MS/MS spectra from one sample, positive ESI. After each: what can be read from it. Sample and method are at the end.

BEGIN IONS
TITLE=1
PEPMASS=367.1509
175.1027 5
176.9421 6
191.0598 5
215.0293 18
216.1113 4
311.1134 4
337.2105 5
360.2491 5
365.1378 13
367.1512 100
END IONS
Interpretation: Composition C20H24NaO5+; not identified further. This scan alone may not settle the call. It comes off at 5.7 min.

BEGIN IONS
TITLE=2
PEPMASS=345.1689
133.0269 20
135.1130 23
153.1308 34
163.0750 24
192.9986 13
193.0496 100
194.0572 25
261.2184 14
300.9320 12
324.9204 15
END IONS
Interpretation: Composition C20H25O5+; not identified further. This scan alone may not settle the call. Much of the strong signal is not assigned to this ion. It comes off at 5.7 min.

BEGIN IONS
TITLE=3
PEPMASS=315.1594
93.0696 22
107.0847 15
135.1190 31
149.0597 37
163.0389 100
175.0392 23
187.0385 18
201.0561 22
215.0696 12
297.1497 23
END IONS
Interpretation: Likely formula C19H22O4 ([M+H]+, ion C19H23O4+). Confidence 0.71. It comes off at 5.8 min.
Fragment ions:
- 93.0696: C7H9+
- 107.0847: C8H11+
- 149.0597: C9H9O2+
- 163.0389: C9H7O3+
- 175.0392: C10H7O3+
- 187.0385: C11H7O3+
- 215.0696: C13H11O3+
- 297.1497: C19H21O3+
Candidates, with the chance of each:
- CC(=CCOc1ccc2ccc(=O)oc2c1)CCC1OC1(C)C as [M+H]+ 0.12
- Marmin, CC(=CCOc1ccc2ccc(=O)oc2c1)CCC(O)C(C)(C)O as [M+H-H2O]+ 0.12
- C=C(C)C(O)CCC(C)=CCOc1ccc2ccc(=O)oc2c1 as [M+H]+ 0.06
- 7-(8-hydroxy-3,7-dimethylocta-2,6-dienoxy)chromen-2-one, CC(=CCCC(C)=CCOc1ccc2ccc(=O)oc2c1)CO as [M+H]+ 0.03
- none of these 0.67

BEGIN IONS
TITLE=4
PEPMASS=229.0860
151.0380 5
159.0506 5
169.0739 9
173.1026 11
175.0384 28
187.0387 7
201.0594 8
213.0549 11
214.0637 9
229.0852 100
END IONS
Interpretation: Composition C14H13O3+; not identified further. It comes off at 5.9 min.

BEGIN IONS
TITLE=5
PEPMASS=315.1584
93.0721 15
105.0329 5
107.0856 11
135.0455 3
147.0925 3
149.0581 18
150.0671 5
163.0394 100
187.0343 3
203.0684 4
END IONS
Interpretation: Ion formula probably C19H23O4+. This scan alone may not settle the call. Confidence 0.87. It comes off at 5.9 min.
Fragment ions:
- 105.0329: C7H5O+
- 107.0856: C8H11+
- 163.0394: C9H7O3+
Candidates, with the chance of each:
- Marmin, CC(=CCOc1ccc2ccc(=O)oc2c1)CCC(O)C(C)(C)O as [M+H-H2O]+ 0.11
- C=C(C)C(O)CCC(C)=CCOc1ccc2ccc(=O)oc2c1 as [M+H]+ 0.04
- 7-(8-hydroxy-3,7-dimethylocta-2,6-dienoxy)chromen-2-one, CC(=CCCC(C)=CCOc1ccc2ccc(=O)oc2c1)CO as [M+H]+ 0.03
- CC(C)=CC=CC(C)(O)CCOc1ccc2ccc(=O)oc2c1 as [M+H]+ 0.03
- Anisocoumarin h, CC(C)=CC(O)CC(C)=CCOc1ccc2ccc(=O)oc2c1 as [M+H]+ 0.03
- none of these 0.76

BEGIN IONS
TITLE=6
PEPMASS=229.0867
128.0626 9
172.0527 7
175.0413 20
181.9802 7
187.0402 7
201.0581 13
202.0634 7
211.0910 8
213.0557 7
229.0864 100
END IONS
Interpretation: Composition C14H13O3+; not identified further. This scan alone may not settle the call. It comes off at 5.9 min.

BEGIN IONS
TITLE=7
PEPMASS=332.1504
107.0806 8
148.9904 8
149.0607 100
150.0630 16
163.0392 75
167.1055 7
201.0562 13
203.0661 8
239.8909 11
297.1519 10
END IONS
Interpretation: Ion formula probably C18H22NO5+. This scan alone may not settle the call. Confidence 0.67. It comes off at 5.9 min.
Fragment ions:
- 149.0607: C9H9O2+
- 163.0392: C9H7O3+

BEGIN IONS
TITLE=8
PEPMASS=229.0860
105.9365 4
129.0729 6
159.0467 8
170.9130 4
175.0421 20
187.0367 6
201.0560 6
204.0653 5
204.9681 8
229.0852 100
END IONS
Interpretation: Ion formula probably C14H13O3+. It comes off at 5.9 min.

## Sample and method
Organism: Citrus sinensis
Mass spectrometer: maXis 4G
Study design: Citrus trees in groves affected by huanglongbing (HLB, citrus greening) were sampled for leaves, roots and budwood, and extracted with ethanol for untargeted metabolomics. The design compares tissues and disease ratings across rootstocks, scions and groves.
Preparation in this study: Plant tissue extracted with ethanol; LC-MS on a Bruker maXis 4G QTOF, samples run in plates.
Sample metadata: genotype: rootstock: 897 (Cleo x Flying Dragon Trifoliate); hlb disease rating: 4; strain: Ruby Red; material: Leaf; health: Sick
Title: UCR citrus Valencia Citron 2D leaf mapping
